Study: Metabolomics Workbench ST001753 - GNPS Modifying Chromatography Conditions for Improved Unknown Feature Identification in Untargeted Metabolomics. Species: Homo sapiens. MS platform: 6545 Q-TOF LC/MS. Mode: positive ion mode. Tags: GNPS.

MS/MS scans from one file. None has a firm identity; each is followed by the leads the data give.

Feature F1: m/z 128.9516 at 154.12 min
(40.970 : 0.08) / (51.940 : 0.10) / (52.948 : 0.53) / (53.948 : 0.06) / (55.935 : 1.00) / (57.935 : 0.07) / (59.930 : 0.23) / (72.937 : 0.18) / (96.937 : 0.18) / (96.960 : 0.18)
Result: Likely inorganic or metal-containing ion.

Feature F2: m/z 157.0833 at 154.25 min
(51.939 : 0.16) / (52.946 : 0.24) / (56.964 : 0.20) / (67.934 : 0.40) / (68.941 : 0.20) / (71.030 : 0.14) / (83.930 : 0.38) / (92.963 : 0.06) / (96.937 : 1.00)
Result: Likely inorganic or metal-containing ion.

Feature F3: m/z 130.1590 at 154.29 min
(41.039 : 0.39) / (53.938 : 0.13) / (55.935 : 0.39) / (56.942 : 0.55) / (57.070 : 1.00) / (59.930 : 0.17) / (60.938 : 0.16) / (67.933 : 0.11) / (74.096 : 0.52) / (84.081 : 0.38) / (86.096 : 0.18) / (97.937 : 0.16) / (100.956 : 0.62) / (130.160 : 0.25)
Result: Composition C8H20N+; not identified further. Much of the strong signal is not assigned to this ion.

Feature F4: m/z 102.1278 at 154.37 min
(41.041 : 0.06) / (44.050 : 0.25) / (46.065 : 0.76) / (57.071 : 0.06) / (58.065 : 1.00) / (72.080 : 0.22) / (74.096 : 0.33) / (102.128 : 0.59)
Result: Likely Triethylamine, CCN(CC)CC (C6H15N, [M+H]+). Class: Organonitrogen compounds.
Possible structures for C6H15N [M+H]+ (probability): Triethylamine, CCN(CC)CC, p=0.80 | not listed, p=0.20
Peak formulas, by exact mass: 44.050: C2H6N+ (loss of C4H10) | 46.065: C2H8N+ (loss of C4H8) | 57.071: C4H9+ (loss of C2H7N) | 58.065: C3H8N+ (loss of C3H8) | 72.080: C4H10N+ (loss of C2H6) | 74.096: C4H12N+ (loss of C2H4) | 102.128: precursor

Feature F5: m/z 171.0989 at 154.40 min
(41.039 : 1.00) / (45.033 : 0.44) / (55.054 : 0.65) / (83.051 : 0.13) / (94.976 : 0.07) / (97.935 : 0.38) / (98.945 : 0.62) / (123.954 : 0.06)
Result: Fragments with one fitting formula: 55.054 C4H7+, 45.033 C2H5O+.

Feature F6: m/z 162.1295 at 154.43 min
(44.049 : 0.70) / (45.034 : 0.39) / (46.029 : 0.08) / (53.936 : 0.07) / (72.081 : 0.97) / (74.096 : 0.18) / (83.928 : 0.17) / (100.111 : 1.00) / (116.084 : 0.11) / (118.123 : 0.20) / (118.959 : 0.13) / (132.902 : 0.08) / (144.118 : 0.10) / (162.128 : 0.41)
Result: Fragments with one fitting formula: 74.096 C4H12N+, 72.081 C4H10N+, 44.049 C2H6N+.

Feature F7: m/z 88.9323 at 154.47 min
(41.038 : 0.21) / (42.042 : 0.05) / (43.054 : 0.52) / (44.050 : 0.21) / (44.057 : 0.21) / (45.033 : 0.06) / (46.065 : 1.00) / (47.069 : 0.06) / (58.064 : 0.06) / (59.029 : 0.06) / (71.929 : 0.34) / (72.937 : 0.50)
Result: Probably not a sample metabolite as such: iron adduct ion, FeHO2+.

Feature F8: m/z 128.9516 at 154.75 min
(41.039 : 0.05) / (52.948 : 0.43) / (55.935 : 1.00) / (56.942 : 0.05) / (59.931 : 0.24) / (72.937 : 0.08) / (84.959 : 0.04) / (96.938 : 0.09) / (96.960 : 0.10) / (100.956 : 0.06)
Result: Likely inorganic or metal-containing ion.

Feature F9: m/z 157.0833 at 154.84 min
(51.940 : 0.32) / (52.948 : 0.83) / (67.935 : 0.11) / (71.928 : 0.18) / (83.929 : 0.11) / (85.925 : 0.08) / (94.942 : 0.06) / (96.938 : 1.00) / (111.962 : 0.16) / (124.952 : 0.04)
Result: Likely inorganic or metal-containing ion.

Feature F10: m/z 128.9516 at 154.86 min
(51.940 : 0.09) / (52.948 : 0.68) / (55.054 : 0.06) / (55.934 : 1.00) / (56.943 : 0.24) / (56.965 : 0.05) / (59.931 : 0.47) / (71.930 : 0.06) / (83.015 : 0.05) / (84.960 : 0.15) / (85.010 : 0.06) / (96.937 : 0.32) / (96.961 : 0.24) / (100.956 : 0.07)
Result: Likely inorganic or metal-containing ion.

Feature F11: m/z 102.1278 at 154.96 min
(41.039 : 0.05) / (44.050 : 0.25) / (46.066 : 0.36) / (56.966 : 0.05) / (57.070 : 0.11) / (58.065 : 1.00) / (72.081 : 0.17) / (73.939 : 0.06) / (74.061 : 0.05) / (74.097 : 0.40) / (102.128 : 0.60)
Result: Likely Triethylamine, CCN(CC)CC (C6H15N, [M+H]+). Class: Organonitrogen compounds.
Possible structures for C6H15N [M+H]+ (probability): Triethylamine, CCN(CC)CC, p=0.80 | not listed, p=0.20
Peak formulas, by exact mass: 44.050: C2H6N+ (loss of C4H10) | 46.066: C2H8N+ (loss of C4H8) | 57.070: C4H9+ (loss of C2H7N) | 58.065: C3H8N+ (loss of C3H8) | 72.081: C4H10N+ (loss of C2H6) | 74.097: C4H12N+ (loss of C2H4) | 102.128: precursor

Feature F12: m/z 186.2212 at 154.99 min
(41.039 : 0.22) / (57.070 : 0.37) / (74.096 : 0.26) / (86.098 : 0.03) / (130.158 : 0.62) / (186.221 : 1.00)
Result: Tentative composition C12H28N+. This spectrum alone may not be enough to confirm it.
Peak formulas, by exact mass: 41.039: C3H5+ (loss of C9H23N) | 57.070: C4H9+ (loss of C8H19N) | 74.096: C4H12N+ (loss of C8H16) | 130.158: C8H20N+ (loss of C4H8) | 186.221: precursor

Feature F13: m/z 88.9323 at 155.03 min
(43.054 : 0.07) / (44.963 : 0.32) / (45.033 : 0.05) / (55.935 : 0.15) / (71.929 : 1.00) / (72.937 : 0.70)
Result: Likely inorganic or metal-containing ion.

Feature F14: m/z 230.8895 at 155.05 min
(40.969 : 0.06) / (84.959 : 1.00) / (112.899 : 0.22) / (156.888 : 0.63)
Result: Likely inorganic or metal-containing ion.

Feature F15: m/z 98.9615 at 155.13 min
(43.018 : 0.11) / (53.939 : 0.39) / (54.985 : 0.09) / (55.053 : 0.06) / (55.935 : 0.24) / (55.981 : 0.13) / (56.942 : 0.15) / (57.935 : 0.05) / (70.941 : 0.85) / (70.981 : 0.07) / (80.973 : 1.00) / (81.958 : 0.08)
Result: Likely inorganic or metal-containing ion.
